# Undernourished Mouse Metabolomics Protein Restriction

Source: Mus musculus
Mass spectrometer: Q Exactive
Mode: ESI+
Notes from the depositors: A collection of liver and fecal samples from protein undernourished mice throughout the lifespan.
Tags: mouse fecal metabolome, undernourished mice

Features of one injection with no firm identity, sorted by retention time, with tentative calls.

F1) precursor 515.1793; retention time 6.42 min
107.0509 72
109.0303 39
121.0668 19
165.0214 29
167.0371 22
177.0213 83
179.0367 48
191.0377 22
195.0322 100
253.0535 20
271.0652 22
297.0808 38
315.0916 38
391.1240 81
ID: No confident formula. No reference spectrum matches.

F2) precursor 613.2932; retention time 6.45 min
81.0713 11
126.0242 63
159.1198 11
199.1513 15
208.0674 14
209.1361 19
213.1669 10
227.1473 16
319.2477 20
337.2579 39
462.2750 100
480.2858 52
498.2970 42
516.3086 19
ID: By mass alone: 81.0713 C6H9+. No confident formula. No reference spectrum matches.

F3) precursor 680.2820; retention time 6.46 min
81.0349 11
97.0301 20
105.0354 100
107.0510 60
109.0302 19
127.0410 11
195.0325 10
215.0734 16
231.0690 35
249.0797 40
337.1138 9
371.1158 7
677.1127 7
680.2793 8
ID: By mass alone: 81.0349 C5H5O+. No confident formula. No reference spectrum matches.

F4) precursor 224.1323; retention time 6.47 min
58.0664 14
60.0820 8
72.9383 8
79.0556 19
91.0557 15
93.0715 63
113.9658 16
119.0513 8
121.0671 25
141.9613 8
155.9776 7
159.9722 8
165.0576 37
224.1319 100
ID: Mass differences fit C3H9N to 165.0576. By mass alone: 60.0820 C3H10N+, 58.0664 C3H8N+. No confident formula. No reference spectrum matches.

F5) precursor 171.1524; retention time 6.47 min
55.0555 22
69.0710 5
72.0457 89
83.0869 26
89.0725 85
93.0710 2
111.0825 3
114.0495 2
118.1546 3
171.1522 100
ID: By mass alone: 83.0869 C6H11+, 72.0457 C3H6NO+, 55.0555 C4H7+. No confident formula. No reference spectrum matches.

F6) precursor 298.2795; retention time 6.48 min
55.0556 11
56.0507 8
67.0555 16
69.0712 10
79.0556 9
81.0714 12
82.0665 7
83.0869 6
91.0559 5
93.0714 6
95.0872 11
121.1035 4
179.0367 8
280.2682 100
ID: Mass differences fit H2O to 280.2682. By mass alone: 83.0869 C6H11+, 82.0665 C5H8N+, 79.0556 C6H7+, 69.0712 C5H9+, 67.0555 C5H7+, 56.0507 C3H6N+, 55.0556 C4H7+. No confident formula. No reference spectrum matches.

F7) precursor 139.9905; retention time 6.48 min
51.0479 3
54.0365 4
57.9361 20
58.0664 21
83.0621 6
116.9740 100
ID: Likely inorganic or metal-containing ion.

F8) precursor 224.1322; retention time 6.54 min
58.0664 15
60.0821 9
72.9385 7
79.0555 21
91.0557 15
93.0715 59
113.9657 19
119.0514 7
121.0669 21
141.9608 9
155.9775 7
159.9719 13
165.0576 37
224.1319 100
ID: Mass differences fit C3H9N to 165.0576. By mass alone: 60.0821 C3H10N+, 58.0664 C3H8N+. No confident formula. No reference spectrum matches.

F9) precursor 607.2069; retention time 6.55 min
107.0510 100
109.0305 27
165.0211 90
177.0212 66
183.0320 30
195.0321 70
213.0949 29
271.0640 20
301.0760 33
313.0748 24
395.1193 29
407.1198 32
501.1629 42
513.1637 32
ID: No confident formula. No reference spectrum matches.

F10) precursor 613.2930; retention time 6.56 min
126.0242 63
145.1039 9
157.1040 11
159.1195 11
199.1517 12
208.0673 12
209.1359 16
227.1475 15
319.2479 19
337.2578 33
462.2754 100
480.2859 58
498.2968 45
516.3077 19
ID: No confident formula. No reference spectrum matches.

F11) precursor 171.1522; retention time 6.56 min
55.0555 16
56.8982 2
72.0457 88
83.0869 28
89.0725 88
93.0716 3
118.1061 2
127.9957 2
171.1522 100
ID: By mass alone: 83.0869 C6H11+, 72.0457 C3H6NO+, 55.0555 C4H7+. No confident formula. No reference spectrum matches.

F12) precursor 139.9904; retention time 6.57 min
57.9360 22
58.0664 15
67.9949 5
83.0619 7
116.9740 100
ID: Likely inorganic or metal-containing ion.

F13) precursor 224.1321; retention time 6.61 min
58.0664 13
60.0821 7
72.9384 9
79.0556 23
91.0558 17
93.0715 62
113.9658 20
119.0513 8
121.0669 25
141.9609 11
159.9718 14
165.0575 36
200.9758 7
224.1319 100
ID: Mass differences fit C3H9N to 165.0575. By mass alone: 60.0821 C3H10N+, 58.0664 C3H8N+. No confident formula. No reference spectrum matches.

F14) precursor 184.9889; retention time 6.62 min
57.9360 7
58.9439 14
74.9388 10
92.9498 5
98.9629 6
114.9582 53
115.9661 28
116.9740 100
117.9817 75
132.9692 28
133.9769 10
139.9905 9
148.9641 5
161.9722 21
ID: Likely inorganic or metal-containing ion.

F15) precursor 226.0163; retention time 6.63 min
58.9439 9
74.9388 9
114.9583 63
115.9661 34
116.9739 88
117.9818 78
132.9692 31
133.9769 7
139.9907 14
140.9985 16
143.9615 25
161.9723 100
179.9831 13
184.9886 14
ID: Likely inorganic or metal-containing ion.

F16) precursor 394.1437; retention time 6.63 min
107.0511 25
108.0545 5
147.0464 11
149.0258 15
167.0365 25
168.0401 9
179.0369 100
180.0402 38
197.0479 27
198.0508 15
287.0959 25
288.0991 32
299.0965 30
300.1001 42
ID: Ranked ion formulas (unconfirmed): C18H24N3O5S+ (score 0.45, explains 100%). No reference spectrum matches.

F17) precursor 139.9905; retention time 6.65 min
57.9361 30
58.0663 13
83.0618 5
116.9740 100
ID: Likely inorganic or metal-containing ion.

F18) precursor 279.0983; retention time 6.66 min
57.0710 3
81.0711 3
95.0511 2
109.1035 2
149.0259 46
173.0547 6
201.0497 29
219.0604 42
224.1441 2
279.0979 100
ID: Mass differences fit C6H6 to 201.0497. By mass alone: 173.0547 C6H9N2O4+, 81.0711 C6H9+, 57.0710 C4H9+. No confident formula. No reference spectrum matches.

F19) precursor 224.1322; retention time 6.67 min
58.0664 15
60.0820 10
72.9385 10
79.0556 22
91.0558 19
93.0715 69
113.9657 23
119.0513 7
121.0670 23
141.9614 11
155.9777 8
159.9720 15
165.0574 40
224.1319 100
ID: Mass differences fit C3H9N to 165.0574. By mass alone: 60.0820 C3H10N+, 58.0664 C3H8N+. No confident formula. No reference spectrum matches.

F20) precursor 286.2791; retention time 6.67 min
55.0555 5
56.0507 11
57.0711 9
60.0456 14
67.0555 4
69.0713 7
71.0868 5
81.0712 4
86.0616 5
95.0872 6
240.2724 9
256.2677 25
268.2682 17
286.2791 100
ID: Mass differences fit H2O to 268.2682, CH2O to 256.2677, CH2O2 to 240.2724. By mass alone: 81.0712 C6H9+, 71.0868 C5H11+, 69.0713 C5H9+, 67.0555 C5H7+, 60.0456 C2H6NO+, 57.0711 C4H9+, 56.0507 C3H6N+, 55.0555 C4H7+. No confident formula. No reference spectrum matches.

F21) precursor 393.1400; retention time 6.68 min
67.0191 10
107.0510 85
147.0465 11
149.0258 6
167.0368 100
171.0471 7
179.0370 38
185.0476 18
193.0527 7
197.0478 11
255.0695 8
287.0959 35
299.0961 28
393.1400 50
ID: By mass alone: 67.0191 C4H3O+. Ranked ion formulas (unconfirmed): C20H23ClFN2O3+ (score 0.44, explains 97%); C20H26ClN2O2S+ (score 0.12, explains 100%). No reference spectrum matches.

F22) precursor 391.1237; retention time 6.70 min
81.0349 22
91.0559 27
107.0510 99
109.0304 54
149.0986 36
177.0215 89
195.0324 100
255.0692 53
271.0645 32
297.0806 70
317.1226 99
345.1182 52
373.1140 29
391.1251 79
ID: Mass differences fit H2O to 373.1140, CH2O2 to 345.1182, C2H2O3 to 317.1226. Ranked ion formulas (unconfirmed): C20H21ClFN2O3+ (score 0.55, explains 100%). Top candidate: [M+H]+ of C20H20ClFN2O3. If C20H21ClFN2O3+: assigned ions: 373.1140 C20H19ClFN2O2+, 345.1182 C19H19ClFN2O+, 317.1226 C18H19ClFN2+, 149.0986 C7H14FO2+, 109.0304 C3H6FO3+, 107.0510 C4H8FO2+, 91.0559 C4H8FO+. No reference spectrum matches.

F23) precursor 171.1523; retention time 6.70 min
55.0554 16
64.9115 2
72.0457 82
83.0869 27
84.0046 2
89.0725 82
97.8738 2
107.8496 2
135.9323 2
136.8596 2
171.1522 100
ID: By mass alone: 83.0869 C6H11+, 72.0457 C3H6NO+, 55.0554 C4H7+. No confident formula. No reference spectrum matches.

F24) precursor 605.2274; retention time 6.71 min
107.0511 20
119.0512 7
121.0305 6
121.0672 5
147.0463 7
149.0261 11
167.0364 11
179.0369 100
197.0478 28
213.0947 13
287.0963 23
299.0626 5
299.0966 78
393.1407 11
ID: Ranked ion formulas (unconfirmed): C27H41O13S+ (score 0.33, explains 100%). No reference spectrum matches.

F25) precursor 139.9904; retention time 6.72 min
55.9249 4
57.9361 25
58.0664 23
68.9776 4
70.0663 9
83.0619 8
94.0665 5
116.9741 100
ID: Likely inorganic or metal-containing ion.

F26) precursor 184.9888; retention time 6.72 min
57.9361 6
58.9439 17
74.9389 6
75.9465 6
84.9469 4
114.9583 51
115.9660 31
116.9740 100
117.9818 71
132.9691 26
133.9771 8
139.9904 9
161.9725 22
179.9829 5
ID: Likely inorganic or metal-containing ion.

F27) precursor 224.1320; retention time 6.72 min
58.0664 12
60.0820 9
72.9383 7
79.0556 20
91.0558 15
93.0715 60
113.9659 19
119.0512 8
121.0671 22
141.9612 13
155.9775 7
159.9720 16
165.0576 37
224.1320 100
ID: Mass differences fit C3H9N to 165.0576. By mass alone: 60.0820 C3H10N+, 58.0664 C3H8N+. No confident formula. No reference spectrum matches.

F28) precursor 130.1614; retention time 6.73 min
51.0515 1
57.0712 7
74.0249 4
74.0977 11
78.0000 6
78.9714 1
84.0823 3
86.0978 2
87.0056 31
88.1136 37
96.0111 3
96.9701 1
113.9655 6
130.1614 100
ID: Mass differences fit C3H6 to 88.1136, C4H8 to 74.0977. By mass alone: 86.0978 C5H12N+, 74.0977 C4H12N+, 57.0712 C4H9+. No confident formula. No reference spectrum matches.

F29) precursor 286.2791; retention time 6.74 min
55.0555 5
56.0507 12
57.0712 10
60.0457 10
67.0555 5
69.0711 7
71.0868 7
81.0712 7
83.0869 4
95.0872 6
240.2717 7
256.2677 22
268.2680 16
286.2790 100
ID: Mass differences fit H2O to 268.2680, CH2O to 256.2677, CH2O2 to 240.2717. By mass alone: 83.0869 C6H11+, 81.0712 C6H9+, 71.0868 C5H11+, 69.0711 C5H9+, 67.0555 C5H7+, 60.0457 C2H6NO+, 57.0712 C4H9+, 56.0507 C3H6N+, 55.0555 C4H7+. No confident formula. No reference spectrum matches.
